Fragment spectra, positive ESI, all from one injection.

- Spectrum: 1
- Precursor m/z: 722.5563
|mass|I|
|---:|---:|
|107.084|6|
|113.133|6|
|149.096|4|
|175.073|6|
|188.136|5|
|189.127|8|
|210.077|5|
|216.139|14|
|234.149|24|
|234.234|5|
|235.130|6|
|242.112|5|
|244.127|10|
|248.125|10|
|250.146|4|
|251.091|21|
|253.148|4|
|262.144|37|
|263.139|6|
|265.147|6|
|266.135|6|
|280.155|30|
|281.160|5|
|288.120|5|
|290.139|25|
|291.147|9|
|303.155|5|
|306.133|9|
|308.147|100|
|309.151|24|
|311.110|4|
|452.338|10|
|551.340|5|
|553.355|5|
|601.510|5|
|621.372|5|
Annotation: Tentative formulas, best first: C42H76NO8+ (91% of fragment height). If right, neutral C42H75NO8, [M+H]+. If C42H76NO8+: fragments: 452.338 C26H46NO5+, 306.133 C16H20NO5+, 290.139 C16H20NO4+, 280.155 C15H22NO4+, 262.144 C15H20NO3+, 251.091 C13H15O5+, 234.149 C14H20NO2+, 216.139 C14H18NO+, 210.077 C10H12NO4+, 189.127 C13H17O+, 149.096 C10H13O+, 113.133 C8H17+. Eluted at 567 s.

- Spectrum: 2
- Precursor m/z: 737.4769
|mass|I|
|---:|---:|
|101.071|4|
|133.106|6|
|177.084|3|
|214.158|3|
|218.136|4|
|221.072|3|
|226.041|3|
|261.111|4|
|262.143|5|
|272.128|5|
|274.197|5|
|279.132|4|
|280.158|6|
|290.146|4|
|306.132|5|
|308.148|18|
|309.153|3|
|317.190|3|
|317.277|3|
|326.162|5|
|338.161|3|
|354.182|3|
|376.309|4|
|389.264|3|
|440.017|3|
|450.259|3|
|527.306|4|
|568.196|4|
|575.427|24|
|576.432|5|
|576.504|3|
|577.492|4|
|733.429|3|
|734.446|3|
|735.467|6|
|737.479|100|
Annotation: Precursor loses C6H10O5 to 575.427. Small ions: 101.071 C4H9N2O+. Eluted at 570 s.

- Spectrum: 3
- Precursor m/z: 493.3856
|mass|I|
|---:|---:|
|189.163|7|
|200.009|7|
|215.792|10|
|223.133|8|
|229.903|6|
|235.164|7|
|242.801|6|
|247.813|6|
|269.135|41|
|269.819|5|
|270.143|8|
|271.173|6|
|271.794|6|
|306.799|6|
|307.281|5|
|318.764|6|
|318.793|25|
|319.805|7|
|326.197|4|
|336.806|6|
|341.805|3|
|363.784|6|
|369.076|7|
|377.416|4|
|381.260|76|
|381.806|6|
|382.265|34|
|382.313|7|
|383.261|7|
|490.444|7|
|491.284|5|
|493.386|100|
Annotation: Ion C28H54NaO5+, likely [M+Na]+ of C28H54O5; structure open. This scan alone may not settle the call. Confidence 0.78. Eluted at 573 s.
Possible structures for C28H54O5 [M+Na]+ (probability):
2-ethylhexyl 6-[6-(2-ethylhexoxy)-6-oxohexoxy]hexanoate, CCCCC(CC)COC(=O)CCCCCOCCCCCC(=O)OCC(CC)CCCC 0.17
none of these 0.83
Peaks:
189.163: C14H21+
223.133: C13H19O3+
269.135: C12H22NaO5+
381.260: C20H38NaO5+
493.386: precursor

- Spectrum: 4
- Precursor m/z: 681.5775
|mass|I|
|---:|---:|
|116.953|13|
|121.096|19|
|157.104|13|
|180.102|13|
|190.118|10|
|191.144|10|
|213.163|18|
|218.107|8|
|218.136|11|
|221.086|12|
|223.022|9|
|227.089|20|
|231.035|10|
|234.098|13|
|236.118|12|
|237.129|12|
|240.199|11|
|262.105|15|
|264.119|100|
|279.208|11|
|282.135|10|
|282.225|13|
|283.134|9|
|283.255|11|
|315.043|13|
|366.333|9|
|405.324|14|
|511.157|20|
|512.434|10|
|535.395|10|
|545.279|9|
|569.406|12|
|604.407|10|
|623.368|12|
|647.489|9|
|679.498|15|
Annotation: Tentative composition C40H77N2O6+. This scan alone may not settle the call. Some main peaks are unassigned, so the spectrum may be mixed. Eluted at 574 s.

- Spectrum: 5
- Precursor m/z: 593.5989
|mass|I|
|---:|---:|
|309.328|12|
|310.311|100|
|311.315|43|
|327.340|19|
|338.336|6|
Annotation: Ion C38H77N2O2+, likely [M+H]+ of C38H76N2O2; structure open. This scan alone may not settle the call. Confidence 0.70. Eluted at 575 s.
Possible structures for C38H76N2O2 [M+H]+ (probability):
CCCCCCCCCCCCCCCCCC(=O)NCCNC(=O)CCCCCCCCCCCCCCCCC 0.24
CC(C)CCCCCCCCCCCCCCC(=O)NCCNC(=O)CCCCCCCCCCCCCCC(C)C 0.04
none of these 0.72
Peaks:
309.328: C20H41N2+
310.311: C20H40NO+

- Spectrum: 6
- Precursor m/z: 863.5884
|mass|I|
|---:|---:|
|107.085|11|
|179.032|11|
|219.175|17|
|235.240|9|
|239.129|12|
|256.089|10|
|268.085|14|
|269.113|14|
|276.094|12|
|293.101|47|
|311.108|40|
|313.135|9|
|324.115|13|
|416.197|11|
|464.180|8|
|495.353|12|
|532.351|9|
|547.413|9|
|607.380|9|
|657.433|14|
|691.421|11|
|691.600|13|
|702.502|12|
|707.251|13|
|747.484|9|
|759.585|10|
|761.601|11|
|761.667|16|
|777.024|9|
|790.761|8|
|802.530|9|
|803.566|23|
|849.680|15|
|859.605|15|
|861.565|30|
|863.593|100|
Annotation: Precursor loses C2H4O2 to 803.566. Small ions: 107.085 C8H11+. Eluted at 585 s.

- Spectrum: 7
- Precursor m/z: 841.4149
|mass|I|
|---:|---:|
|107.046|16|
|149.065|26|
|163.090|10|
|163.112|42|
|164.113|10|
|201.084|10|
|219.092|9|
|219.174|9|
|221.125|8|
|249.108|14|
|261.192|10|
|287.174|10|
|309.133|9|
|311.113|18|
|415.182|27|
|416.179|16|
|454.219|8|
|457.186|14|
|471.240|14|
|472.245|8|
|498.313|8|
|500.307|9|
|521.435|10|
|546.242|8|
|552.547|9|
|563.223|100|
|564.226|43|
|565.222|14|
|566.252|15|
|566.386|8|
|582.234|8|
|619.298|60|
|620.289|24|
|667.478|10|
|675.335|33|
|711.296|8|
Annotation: Tentative composition C49H61O12+. This scan alone may not settle the call. Eluted at 585 s.

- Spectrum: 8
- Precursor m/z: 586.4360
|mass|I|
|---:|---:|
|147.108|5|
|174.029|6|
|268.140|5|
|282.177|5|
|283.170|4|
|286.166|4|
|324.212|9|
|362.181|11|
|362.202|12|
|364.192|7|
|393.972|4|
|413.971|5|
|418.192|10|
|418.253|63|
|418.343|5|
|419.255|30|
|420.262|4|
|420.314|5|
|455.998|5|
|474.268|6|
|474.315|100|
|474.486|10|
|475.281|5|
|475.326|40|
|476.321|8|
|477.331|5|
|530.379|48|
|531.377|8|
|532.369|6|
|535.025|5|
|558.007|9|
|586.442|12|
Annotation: Ion C36H61NO3P+, likely [M+H]+ of C36H60NO3P; structure open. Class: Benzene and substituted derivatives. This scan alone may not settle the call. Confidence 0.77. Eluted at 586 s.
Possible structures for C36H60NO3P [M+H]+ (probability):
CCCCN(CCCC)P(=O)(Oc1ccc(C(C)(C)C)cc1C(C)(C)C)Oc1ccc(C(C)(C)C)cc1C(C)(C)C (in silico) 0.09
CC(C)(C)c1cc(C(C)(C)C)c(OP(N)(=O)Oc2c(C(C)(C)C)cc(C(C)(C)C)cc2C(C)(C)C)c(C(C)(C)C)c1 (in silico) 0.03
none of these 0.88
Peaks:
362.202: C21H31O3P+•
418.253: C24H37NO3P+
418.343: C23H49NO3P+
474.315: C28H45NO3P+
530.379: C32H53NO3P+ (loss of C4H8)
586.442: precursor

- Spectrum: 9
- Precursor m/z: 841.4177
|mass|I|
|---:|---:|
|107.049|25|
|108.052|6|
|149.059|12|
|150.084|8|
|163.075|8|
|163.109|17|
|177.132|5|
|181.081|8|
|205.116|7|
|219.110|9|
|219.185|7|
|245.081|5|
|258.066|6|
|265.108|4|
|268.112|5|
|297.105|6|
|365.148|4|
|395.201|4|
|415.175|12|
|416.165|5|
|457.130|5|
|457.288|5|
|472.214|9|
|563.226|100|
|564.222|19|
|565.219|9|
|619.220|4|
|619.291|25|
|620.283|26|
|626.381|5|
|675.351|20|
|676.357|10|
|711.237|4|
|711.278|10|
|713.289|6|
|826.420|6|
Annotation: Tentative composition C49H61O12+. This scan alone may not settle the call. Confidence 0.76. Eluted at 586 s.
Possible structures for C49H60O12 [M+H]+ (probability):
CC(C)(C)c1cc(CCC(=O)OCC(COC(=O)CCc2ccc(O)cc2)(COC(=O)CCc2ccc(O)cc2)COC(=O)CCc2ccc(O)cc2)cc(C(C)(C)C)c1O 0.14
none of these 0.86
Peaks:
107.049: C7H7O+
149.059: C9H9O2+
163.075: C10H11O2+
245.081: C14H13O4+
265.108: C14H17O5+
395.201: C28H27O2+
415.175: C23H27O7+
457.130: C27H21O7+
457.288: C35H37+
563.226: C32H35O9+
564.222: C28H36O12+•
565.219: C35H33O7+
619.220: C34H35O11+
619.291: C36H43O9+
620.283: C32H44O12+•
711.278: C41H43O11+

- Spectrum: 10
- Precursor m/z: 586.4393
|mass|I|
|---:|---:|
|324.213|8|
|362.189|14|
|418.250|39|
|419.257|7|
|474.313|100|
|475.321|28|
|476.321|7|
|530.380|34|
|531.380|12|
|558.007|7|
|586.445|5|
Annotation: Ion C36H61NO3P+, likely [M+H]+ of C36H60NO3P; structure open. Confidence 0.80. Eluted at 587 s.
Possible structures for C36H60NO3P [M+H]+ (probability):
CCCCN(CCCC)P(=O)(Oc1ccc(C(C)(C)C)cc1C(C)(C)C)Oc1ccc(C(C)(C)C)cc1C(C)(C)C (in silico) 0.11
CC(C)(C)c1cc(C(C)(C)C)c(OP(N)(=O)Oc2c(C(C)(C)C)cc(C(C)(C)C)cc2C(C)(C)C)c(C(C)(C)C)c1 (in silico) 0.03
none of these 0.86
Peaks:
362.189: C20H29NO3P+
418.250: C24H37NO3P+
474.313: C28H45NO3P+
475.321: C28H46NO3P+•
530.380: C32H53NO3P+ (loss of C4H8)
531.380: C32H54NO3P+•
586.445: precursor

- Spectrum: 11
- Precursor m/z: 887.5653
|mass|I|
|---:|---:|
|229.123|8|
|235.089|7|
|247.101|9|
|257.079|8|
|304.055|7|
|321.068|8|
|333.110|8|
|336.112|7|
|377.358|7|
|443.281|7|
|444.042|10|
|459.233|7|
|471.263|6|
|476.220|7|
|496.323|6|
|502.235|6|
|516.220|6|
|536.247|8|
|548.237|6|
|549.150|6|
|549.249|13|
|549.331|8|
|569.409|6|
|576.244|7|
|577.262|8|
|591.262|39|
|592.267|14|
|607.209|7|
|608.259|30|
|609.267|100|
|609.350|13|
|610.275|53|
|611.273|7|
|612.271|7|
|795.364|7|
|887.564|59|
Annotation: Tentative composition C55H75N4O6+. Confidence 0.57. Eluted at 592 s.
Possible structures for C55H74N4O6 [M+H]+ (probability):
Bacteriochlorophyll B, CC=C1c2cc3[nH]c4c(c3C)C(=O)C(C(=O)OC)c4c3nc(cc4[nH]c(cc(n2)C1C)c(C(C)=O)c4C)C(C)C3CCC(=O)OCC=C(C)CCCC(C)CCCC(C)CCCC(C)C 0.15
C=Cc1c2[nH]c(c1C)C=C1NC(=C3c4[nH]c(c(C)c4C(=O)C3C(=O)OC)C=c3[nH]c(c(C=O)c3CC)=C2)C(CCC(=O)OCC=C(C)CCCC(C)CCCC(C)CCCC(C)C)C1C 0.05
C=Cc1c(=CO)c2cc3nc(c4c5nc(cc6[nH]c(cc1[nH]2)c(C)c6CC)=C(C)C5=C(O)C4C(=O)OC)C(CCC(=O)OCC=C(C)CCCC(C)CCCC(C)CCCC(C)C)C3C 0.04
none of these 0.76
Peaks:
229.123: C15H17O2+
235.089: C15H11N2O+
257.079: C10H13N2O6+
304.055: C13H10N3O6+
336.112: C22H14N3O+
459.233: C33H31O2+
496.323: C34H42NO2+
516.220: C34H30NO4+
536.247: C34H34NO5+
549.249: C33H33N4O4+
577.262: C37H37O6+
591.262: C35H35N4O5+
608.259: C35H36N4O6+•
609.267: C35H37N4O6+
609.350: C42H45N2O2+
610.275: C35H38N4O6+•
887.564: precursor

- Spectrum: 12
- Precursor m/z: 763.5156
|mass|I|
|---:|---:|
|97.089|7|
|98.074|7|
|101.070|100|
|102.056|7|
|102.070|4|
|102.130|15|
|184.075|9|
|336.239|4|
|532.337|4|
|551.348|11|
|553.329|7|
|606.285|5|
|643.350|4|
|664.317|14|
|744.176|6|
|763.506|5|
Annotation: Small ions: 102.056 C4H8NO2+, 101.070 C4H9N2O+. Eluted at 620 s.

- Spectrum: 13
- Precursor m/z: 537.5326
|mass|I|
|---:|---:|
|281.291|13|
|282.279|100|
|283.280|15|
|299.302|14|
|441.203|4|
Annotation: Ion C34H69N2O2+, likely [M+H]+ of C34H68N2O2; structure open. This scan alone may not settle the call. Confidence 0.91. Eluted at 625 s.
Possible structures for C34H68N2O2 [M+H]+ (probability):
N-[2-(hexadecanoylamino)ethyl]hexadecanamide, CCCCCCCCCCCCCCCC(=O)NCCNC(=O)CCCCCCCCCCCCCCC 0.45
none of these 0.55
Peaks:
282.279: C18H36NO+

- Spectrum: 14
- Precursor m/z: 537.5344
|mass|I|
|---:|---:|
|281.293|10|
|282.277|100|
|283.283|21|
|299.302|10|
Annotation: Ion C34H69N2O2+, likely [M+H]+ of C34H68N2O2; structure open. This scan alone may not settle the call. Confidence 0.93. Eluted at 626 s.
Possible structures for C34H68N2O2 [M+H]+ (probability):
N-[2-(hexadecanoylamino)ethyl]hexadecanamide, CCCCCCCCCCCCCCCC(=O)NCCNC(=O)CCCCCCCCCCCCCCC 0.45
none of these 0.55
Peaks:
282.277: C18H36NO+

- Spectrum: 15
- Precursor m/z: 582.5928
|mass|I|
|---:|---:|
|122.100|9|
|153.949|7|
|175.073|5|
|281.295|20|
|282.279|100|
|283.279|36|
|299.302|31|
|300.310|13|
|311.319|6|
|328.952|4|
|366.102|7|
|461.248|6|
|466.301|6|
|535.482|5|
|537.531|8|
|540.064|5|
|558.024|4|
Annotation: Tentatively N-[2-(hexadecanoylamino)ethyl]octadecanamide, CCCCCCCCCCCCCCCCCC(=O)NCCNC(=O)CCCCCCCCCCCCCCC or a related isomer (C36H72N2O2, [M+NH4]+). This scan alone may not settle the call. Confidence 0.67. Eluted at 627 s.
Possible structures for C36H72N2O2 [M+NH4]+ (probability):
N-[2-(hexadecanoylamino)ethyl]octadecanamide, CCCCCCCCCCCCCCCCCC(=O)NCCNC(=O)CCCCCCCCCCCCCCC 0.67
none of these 0.33
Peaks:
281.295: C18H37N2+
282.279: C18H36NO+

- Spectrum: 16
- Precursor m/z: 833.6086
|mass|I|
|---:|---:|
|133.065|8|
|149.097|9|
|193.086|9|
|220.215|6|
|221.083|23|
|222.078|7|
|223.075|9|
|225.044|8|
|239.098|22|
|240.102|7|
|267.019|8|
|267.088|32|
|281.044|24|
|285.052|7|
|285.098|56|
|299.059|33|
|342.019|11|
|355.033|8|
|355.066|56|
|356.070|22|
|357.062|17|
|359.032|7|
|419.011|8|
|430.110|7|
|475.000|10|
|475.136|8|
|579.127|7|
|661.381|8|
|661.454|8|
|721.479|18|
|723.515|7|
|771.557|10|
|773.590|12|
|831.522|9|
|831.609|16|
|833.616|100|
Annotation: Precursor loses C2H4O2 to 773.590. Small ions: 149.097 C10H13O+. Eluted at 647 s.

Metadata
Sample origin: Trachymyrmex septentrionalis fungus garden (with Leucoagaricus fungus)
Mass spectrometer: maXis
Health: healthy
Extract: dichloromethane-methanol 2:1
Method: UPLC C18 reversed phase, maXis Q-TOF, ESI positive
Latitude and longitude as deposited: 30.34 N, 84.25 W
Material: fungus garden
Setting: Florida (colony collection site)
Project: Fungus-growing T. septentrionalis Gardens Extracts LC-MS/MS
